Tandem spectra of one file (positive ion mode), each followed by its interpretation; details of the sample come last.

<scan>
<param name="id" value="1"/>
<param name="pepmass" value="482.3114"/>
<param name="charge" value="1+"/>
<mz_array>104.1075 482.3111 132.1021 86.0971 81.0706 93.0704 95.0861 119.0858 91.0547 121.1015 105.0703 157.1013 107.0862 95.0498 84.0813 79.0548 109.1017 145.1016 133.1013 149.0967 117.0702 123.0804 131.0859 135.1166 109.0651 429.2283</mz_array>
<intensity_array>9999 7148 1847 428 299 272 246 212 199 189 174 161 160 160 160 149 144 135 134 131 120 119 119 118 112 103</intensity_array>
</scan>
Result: Ion formula probably C26H44NO7+. RT = 545 s.
Annotated peaks: 86.0971 C5H12N+; 104.1075 C5H14NO+; 132.1021 C6H14NO2+; 482.3111 precursor

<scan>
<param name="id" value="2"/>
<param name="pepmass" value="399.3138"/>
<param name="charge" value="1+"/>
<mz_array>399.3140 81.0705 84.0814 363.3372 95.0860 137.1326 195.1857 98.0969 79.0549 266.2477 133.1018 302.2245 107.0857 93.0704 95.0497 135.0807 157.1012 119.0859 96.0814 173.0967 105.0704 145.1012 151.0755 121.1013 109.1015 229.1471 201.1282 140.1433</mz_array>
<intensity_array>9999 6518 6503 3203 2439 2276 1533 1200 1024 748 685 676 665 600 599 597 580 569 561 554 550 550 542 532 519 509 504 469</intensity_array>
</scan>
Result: Losses from the precursor: HCl to 363.3372. Small ions: 157.1012 C12H13+, 137.1326 C10H17+, 135.0807 C9H11O+, 119.0859 C9H11+, 109.1015 C8H13+, 107.0857 C8H11+, 105.0704 C8H9+, 98.0969 C6H12N+, 96.0814 C6H10N+, 95.0860 C7H11+, 95.0497 C6H7O+, 93.0704 C7H9+, 84.0814 C5H10N+, 81.0705 C6H9+, 79.0549 C6H7+. Commonly read as 84.0814 (lysine or pipecolate immonium), though other structures fit. No formula scored well. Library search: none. RT = 545 s

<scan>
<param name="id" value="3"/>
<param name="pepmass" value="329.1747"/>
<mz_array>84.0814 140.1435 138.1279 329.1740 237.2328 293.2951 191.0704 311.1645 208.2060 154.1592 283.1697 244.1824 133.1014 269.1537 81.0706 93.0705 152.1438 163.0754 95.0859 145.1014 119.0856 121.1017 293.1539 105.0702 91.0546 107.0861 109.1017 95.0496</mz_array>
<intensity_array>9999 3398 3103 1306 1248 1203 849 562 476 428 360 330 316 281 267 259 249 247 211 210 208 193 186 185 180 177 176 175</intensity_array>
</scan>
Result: Small ions: 140.1435 C9H18N+, 138.1279 C9H16N+, 84.0814 C5H10N+. Commonly read as 84.0814 (lysine or pipecolate immonium), though other structures fit. No formula scored well. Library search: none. RT = 545 s

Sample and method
Source given for the study: environmental samples
Instrument: Q Exactive
Preparation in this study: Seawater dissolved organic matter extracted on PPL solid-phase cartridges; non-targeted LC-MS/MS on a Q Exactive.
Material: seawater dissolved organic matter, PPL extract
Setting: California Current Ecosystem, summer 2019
Extract: PPL solid-phase extraction
Dataset: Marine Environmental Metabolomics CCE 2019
